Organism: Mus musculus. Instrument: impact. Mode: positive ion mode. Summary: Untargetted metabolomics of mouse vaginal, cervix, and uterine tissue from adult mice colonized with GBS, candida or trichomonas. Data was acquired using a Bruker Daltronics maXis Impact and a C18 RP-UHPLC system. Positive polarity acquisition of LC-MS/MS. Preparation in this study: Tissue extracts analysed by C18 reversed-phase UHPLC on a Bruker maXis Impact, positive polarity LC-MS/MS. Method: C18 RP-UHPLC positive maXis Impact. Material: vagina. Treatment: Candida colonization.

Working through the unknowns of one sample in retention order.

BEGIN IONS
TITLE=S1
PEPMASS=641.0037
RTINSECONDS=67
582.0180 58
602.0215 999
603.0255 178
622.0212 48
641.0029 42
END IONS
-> Likely inorganic or metal-containing ion. A better scan would help confirm this.

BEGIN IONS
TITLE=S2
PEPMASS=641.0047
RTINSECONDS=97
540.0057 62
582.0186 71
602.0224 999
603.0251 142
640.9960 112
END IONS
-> Likely inorganic or metal-containing ion. A better scan would help confirm this.

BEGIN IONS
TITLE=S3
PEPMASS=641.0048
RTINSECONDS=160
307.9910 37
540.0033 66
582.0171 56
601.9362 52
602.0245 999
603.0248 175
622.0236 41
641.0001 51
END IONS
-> Likely inorganic or metal-containing ion. A better scan would help confirm this.
